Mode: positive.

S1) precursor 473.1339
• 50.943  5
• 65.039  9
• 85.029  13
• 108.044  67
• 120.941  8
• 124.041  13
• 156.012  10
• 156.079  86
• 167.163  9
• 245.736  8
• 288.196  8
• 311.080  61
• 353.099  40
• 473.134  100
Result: Ion C18H25N4O9S+, likely [M+H]+ of C18H24N4O9S; structure open. Likely class: Benzene and substituted derivatives. This scan alone may not settle the call. Confidence 0.93. Elutes at 139 s.
Structure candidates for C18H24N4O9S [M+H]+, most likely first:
  COc1cc(NS(=O)(=O)c2ccc(NC3OC(CO)C(O)C(O)C3O)cc2)nc(OC)n1 (in silico) 0.16
  none of these 0.84
Peak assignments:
  65.039: C5H5+
  85.029: C4H5O2+
  108.044: C6H6NO+
  156.012: C6H6NO2S+
  311.080: C12H15N4O4S+ loss of C6H10O5
  473.134: precursor

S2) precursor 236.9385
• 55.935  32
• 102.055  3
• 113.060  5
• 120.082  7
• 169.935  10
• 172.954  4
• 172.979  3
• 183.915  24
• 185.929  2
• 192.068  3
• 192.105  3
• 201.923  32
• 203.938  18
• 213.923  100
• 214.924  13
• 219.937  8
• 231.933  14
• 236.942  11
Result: Likely inorganic or metal-containing ion. Confidence 0.80. Elutes at 140 s.

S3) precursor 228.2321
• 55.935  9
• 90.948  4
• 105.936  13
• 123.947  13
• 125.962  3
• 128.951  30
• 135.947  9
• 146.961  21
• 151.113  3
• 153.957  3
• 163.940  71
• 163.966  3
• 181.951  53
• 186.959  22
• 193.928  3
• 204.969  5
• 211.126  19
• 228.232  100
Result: Likely inorganic or metal-containing ion. Confidence 0.80. Elutes at 140 s.

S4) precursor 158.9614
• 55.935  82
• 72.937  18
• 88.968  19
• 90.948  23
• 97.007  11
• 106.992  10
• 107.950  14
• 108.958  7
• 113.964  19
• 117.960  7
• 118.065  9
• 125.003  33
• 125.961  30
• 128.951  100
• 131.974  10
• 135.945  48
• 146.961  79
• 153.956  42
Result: Likely inorganic or metal-containing ion. Confidence 0.80. Elutes at 141 s.

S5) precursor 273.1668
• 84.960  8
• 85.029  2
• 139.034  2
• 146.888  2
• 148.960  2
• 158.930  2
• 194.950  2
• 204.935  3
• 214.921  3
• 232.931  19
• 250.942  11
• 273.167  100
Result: Likely inorganic or metal-containing ion. Confidence 0.80. Elutes at 141 s.

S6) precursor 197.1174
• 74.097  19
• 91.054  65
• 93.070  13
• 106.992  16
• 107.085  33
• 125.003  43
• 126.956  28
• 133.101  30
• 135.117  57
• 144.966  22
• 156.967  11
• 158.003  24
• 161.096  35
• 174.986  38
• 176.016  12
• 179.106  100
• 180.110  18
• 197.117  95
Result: Likely Loliolide, CC1(C)CC(O)CC2(C)OC(=O)C=C12 (C11H16O3, [M+H]+). Confidence 0.71. Elutes at 142 s.
Structure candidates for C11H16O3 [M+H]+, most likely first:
  Loliolide, CC1(C)CC(O)CC2(C)OC(=O)C=C12 0.71
  8-hydroxy-5,5-dimethyl-4-oxatricyclo[5.2.1.02,6]decan-3-one, CC1(C)OC(=O)C2C3CC(O)C(C3)C21 0.04
  none of these 0.25
Peak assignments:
  91.054: C7H7+ loss of C4H10O3
  93.070: C7H9+ loss of C4H8O3
  107.085: C8H11+ loss of C3H6O3
  133.101: C10H13+ loss of CH2O2 + H2O
  135.117: C10H15+ loss of CH2O3
  161.096: C11H13O+ loss of 2 H2O
  179.106: C11H15O2+ loss of H2O
  197.117: precursor

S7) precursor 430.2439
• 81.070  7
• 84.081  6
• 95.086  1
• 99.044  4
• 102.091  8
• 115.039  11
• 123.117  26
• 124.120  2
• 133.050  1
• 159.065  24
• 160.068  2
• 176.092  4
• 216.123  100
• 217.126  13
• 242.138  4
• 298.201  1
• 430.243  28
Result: Likely COC(=O)CCC(=O)OCCN1C(C)(C)CC(OC(=O)CCC(=O)OC)CC1(C)C (C21H35NO8, [M+H]+). Likely class: Carboxylic acids and derivatives. Confidence 0.78. Elutes at 145 s.
Structure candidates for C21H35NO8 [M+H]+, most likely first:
  COC(=O)CCC(=O)OCCN1C(C)(C)CC(OC(=O)CCC(=O)OC)CC1(C)C 0.78
  none of these 0.22
Peak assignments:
  81.070: C6H9+
  84.081: C5H10N+ tetrahydropyridinium (piperidine type)
  99.044: C5H7O2+
  102.091: C5H12NO+
  115.039: C5H7O3+
  123.117: C9H15+
  159.065: C7H11O4+
  176.092: C7H14NO4+
  216.123: C10H18NO4+
  430.243: precursor

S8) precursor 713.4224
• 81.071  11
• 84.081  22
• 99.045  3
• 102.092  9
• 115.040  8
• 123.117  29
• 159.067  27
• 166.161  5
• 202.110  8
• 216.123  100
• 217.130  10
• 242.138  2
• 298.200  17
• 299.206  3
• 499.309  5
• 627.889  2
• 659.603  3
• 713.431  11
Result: Ion formula probably C36H61N2O12+. Confidence 0.67. Elutes at 148 s.
Peak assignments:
  81.071: C6H9+
  84.081: C5H10N+
  102.092: C5H12NO+
  115.040: C5H7O3+
  123.117: C9H15+
  216.123: C10H18NO4+
  298.200: C16H28NO4+
  499.309: C23H47O11+

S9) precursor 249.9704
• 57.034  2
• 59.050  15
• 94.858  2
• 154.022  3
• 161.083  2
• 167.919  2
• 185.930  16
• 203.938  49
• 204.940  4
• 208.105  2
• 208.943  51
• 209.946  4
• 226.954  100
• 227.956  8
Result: Likely inorganic or metal-containing ion. Confidence 0.80. Elutes at 150 s.

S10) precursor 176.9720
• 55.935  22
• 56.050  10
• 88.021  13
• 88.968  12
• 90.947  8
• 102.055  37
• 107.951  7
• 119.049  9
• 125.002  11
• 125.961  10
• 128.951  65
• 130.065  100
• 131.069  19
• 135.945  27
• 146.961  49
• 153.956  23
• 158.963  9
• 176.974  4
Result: Likely inorganic or metal-containing ion. Confidence 0.80. Elutes at 152 s.

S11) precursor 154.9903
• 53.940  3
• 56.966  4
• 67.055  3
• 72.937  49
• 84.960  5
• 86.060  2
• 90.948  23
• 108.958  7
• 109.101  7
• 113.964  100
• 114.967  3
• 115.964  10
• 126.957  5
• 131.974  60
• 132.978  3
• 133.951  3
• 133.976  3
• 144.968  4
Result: Likely inorganic or metal-containing ion. Confidence 0.80. Elutes at 153 s.

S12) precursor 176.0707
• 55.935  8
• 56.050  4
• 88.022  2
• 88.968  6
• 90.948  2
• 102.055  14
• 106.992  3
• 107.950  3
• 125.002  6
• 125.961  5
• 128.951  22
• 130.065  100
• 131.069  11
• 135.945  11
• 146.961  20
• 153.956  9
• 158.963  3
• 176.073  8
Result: Likely Indole-3-acetic acid, O=C(O)Cc1c[nH]c2ccccc12 (C10H9NO2, [M+H]+). Likely class: Indoles and derivatives. Confidence 0.90. Elutes at 153 s.
Structure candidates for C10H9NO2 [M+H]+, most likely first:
  Indole-3-acetic acid, O=C(O)Cc1c[nH]c2ccccc12 0.90
  none of these 0.10
Peak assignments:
  130.065: C9H8N+ indolylmethyl (quinolinium)

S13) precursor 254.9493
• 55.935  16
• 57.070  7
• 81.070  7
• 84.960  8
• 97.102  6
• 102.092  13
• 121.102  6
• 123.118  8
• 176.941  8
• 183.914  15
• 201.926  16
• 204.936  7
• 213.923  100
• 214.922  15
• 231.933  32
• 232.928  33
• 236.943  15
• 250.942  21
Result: Likely inorganic or metal-containing ion. Confidence 0.80. Elutes at 154 s.

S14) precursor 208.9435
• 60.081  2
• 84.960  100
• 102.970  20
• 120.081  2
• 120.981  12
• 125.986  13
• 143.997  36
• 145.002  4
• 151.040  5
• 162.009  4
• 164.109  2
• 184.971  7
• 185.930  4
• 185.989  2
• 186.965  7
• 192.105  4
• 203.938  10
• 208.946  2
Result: Likely inorganic or metal-containing ion. Confidence 0.80. Elutes at 156 s.

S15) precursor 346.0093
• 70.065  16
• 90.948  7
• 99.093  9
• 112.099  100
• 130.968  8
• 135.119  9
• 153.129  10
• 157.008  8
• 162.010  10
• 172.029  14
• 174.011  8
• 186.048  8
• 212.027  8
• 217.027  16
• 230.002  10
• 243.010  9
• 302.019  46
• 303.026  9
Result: Likely iron adduct ion: FeC10H14N2O8+. This scan alone may not settle the call. Confidence 0.59. Elutes at 158 s.

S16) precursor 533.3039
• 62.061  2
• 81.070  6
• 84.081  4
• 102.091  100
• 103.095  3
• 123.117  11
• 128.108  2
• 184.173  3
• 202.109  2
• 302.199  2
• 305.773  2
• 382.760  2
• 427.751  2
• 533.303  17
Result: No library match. Candidate ion formulas, none certain: C29H45N2O5S+ (71% of fragment height). Low-mass fragments fit 123.117 C9H15+, 81.070 C6H9+. Elutes at 158 s.

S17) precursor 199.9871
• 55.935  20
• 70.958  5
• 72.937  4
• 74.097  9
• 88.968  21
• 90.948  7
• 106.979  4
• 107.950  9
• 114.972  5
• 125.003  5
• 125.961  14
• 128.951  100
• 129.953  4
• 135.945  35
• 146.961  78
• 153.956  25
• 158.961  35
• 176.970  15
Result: Likely inorganic or metal-containing ion. Confidence 0.80. Elutes at 160 s.

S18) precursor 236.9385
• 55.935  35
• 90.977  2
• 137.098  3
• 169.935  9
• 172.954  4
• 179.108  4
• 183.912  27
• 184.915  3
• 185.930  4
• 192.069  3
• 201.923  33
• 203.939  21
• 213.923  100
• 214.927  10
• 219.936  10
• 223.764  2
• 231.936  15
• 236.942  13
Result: Likely inorganic or metal-containing ion. Confidence 0.80. Elutes at 161 s.

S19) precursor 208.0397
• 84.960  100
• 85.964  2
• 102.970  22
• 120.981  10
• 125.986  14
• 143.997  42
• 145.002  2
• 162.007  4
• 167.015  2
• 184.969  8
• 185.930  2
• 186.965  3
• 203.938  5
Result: Likely calcium adduct ion: CaC7H10N3O2+. Confidence 0.80. Elutes at 161 s.

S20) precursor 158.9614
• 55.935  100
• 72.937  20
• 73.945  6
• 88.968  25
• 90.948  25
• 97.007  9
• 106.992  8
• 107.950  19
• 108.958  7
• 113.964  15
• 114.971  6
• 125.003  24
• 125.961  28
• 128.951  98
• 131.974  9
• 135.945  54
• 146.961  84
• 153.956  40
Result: Likely inorganic or metal-containing ion. Confidence 0.80. Elutes at 162 s.

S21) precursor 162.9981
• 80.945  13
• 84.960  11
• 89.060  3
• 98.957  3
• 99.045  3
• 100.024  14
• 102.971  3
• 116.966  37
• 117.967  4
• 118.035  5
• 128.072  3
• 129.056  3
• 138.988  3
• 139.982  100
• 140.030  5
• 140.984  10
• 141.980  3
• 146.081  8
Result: Likely inorganic or metal-containing ion. Confidence 0.80. Elutes at 163 s.

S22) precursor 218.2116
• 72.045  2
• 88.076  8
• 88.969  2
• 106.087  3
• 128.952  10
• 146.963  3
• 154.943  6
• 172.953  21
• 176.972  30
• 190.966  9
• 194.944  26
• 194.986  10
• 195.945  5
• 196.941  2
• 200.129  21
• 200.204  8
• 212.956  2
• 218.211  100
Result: Composition C12H28NO2+; not identified further. This scan alone may not settle the call. Elutes at 164 s.

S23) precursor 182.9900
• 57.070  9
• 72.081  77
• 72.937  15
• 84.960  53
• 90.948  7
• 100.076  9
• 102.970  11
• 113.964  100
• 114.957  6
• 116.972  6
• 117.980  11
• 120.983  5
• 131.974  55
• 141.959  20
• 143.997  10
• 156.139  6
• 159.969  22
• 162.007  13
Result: Likely inorganic or metal-containing ion. Confidence 0.80. Elutes at 164 s.

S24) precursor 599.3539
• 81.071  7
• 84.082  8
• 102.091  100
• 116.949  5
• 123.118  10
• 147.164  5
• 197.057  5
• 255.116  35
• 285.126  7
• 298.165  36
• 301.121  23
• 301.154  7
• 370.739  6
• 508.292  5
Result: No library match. Candidate ion formulas, none certain: C30H51N2O10+ (82% of fragment height). Low-mass fragments fit 123.118 C9H15+, 84.082 C5H10N+, 81.071 C6H9+. Elutes at 165 s.

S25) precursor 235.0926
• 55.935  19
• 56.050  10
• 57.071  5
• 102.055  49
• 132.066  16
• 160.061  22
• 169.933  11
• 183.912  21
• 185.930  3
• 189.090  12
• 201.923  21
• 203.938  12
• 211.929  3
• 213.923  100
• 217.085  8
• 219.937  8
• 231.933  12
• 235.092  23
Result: Composition C8H15N2O6+; not identified further. Some main peaks are unassigned, so the spectrum may be mixed. Elutes at 166 s.

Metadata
Species: Homo sapiens
Mass spectrometer: Q Exactive
Preparation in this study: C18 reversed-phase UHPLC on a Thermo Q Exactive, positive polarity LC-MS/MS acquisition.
Method: C18 RP-UHPLC, positive mode, Q Exactive
Material: blood plasma
Study: ONR HumanStudy
Repository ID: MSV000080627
